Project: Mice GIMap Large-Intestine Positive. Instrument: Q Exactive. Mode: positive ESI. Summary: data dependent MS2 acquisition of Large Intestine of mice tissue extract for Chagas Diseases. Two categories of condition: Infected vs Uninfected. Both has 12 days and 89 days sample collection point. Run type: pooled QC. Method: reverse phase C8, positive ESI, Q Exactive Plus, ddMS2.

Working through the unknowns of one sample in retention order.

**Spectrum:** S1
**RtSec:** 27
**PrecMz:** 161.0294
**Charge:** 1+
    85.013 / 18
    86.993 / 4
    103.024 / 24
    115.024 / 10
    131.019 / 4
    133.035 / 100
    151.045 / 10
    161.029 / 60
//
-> Probably not a sample metabolite as such: magnesium adduct ion, MgC4H9O5+. Estimated probability 0.59.

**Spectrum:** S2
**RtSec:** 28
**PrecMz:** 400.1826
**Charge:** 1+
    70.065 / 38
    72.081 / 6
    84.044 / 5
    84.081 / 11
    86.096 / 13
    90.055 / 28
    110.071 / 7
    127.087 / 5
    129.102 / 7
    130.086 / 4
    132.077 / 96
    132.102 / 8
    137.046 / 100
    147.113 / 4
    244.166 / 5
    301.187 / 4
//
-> Fragments with one fitting formula: 137.046 C5H5N4O+, 132.102 C6H14NO2+, 129.102 C6H13N2O+, 127.087 C6H11N2O+, 110.071 C5H8N3+, 90.055 C3H8NO2+, 86.096 C5H12N+, 84.081 C5H10N+, 72.081 C4H10N+, 70.065 C4H8N+. Commonly read as 70.065 (proline immonium), though other structures fit. Ranked ion formulas (unconfirmed): C16H26N5O7+, score 0.36. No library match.

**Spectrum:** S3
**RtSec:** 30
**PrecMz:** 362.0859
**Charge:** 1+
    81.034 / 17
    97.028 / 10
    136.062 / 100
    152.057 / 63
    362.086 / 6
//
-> Ion formula probably C11H17N5O7P+. Class: Purine nucleotides. Estimated probability 0.57.
Annotated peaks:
- 362.086 C11H17N5O7P+ precursor
- 152.057 C5H6N5O+
- 136.062 C5H6N5+
- 97.028 C5H5O2+
- 81.034 C5H5O+
Chance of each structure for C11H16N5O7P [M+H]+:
- COP(=O)(O)OC1C(CO)OC(n2cnc3c(N)ncnc32)C1O 30%
- COP(=O)(O)OCC1OC(n2cnc3c(N)ncnc32)C(O)C1O 3%
- not listed 67%

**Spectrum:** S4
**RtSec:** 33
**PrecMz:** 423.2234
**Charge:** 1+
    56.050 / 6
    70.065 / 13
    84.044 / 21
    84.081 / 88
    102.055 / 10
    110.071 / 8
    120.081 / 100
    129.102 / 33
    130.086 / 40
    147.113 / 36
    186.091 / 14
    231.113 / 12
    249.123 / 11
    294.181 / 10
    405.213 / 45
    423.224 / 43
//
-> [M+H]+ of C20H30N4O6; probably glutamylphenylalanyllysine, NCCCCC(NC(=O)C(Cc1ccccc1)NC(=O)C(N)CCC(=O)O)C(=O)O or a near isomer. Class: Polypeptides. Estimated probability 0.71.
Annotated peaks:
- 423.224 C20H31N4O6+ precursor
- 405.213 C20H29N4O5+ (H2O lost)
- 294.181 C15H24N3O3+
- 249.123 C13H17N2O3+
- 231.113 C13H15N2O2+
- 186.091 C12H12NO+
- 147.113 C6H15N2O2+
- 130.086 C6H12NO2+
- 129.102 C6H13N2O+
- 120.081 C8H10N+
- 110.071 C5H8N3+
- 102.055 C4H8NO2+
- 84.081 C5H10N+
- 84.044 C4H6NO+
- 70.065 C4H8N+
- 56.050 C3H6N+
Chance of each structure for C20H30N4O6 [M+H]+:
- glutamylphenylalanyllysine, NCCCCC(NC(=O)C(Cc1ccccc1)NC(=O)C(N)CCC(=O)O)C(=O)O 71%
- not listed 29%

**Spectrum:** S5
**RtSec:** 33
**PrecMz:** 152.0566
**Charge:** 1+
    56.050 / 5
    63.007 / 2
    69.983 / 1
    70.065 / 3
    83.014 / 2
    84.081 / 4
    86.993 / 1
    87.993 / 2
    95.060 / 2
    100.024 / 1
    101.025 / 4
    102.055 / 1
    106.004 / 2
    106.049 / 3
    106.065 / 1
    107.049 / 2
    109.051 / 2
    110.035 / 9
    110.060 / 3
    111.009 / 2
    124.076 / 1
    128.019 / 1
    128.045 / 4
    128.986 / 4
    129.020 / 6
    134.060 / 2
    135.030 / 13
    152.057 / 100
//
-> Composition C5H6N5O+; not identified further.

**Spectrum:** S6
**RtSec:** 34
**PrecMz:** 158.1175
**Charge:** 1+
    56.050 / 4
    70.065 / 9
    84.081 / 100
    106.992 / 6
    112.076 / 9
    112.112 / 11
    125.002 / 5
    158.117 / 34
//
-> Likely formula C8H15NO2 ([M+H]+, ion C8H16NO2+). Estimated probability 0.78.
Annotated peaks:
- 158.117 C8H16NO2+ precursor
- 112.112 C7H14N+ (CH2O2 lost)
- 112.076 C6H10NO+ (C2H6O lost)
- 84.081 C5H10N+ (C3H6O2 lost)
- 70.065 C4H8N+ (C4H8O2 lost)
- 56.050 C3H6N+

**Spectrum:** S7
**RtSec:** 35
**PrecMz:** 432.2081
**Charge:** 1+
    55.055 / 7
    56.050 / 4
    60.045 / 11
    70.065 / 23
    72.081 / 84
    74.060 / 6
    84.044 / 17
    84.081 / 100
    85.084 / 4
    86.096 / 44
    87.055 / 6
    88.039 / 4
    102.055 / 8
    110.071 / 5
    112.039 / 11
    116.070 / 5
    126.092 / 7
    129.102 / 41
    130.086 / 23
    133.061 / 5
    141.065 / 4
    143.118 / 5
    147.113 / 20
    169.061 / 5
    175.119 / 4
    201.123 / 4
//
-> Fragments with one fitting formula: 169.061 C7H9N2O3+, 147.113 C6H15N2O2+, 130.086 C6H12NO2+, 129.102 C6H13N2O+, 126.092 C7H12NO+, 112.039 C5H6NO2+, 102.055 C4H8NO2+, 87.055 C3H7N2O+, 86.096 C5H12N+, 84.081 C5H10N+, 84.044 C4H6NO+, 74.060 C3H8NO+, 72.081 C4H10N+, 70.065 C4H8N+, 60.045 C2H6NO+, 55.055 C4H7+. Commonly read as 86.096 (leucine or isoleucine immonium), 84.081 (lysine or pipecolate immonium), 84.044 (glutamate or glutamine fragment), though other structures fit. Ranked ion formulas (unconfirmed): C17H30N5O8+, score 0.29. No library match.

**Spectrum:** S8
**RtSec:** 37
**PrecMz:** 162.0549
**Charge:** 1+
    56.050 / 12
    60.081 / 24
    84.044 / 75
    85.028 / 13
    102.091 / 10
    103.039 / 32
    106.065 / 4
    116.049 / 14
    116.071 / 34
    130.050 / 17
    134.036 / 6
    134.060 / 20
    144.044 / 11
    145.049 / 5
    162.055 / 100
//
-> Likely formula C9H7NO2 ([M+H]+, ion C9H8NO2+).
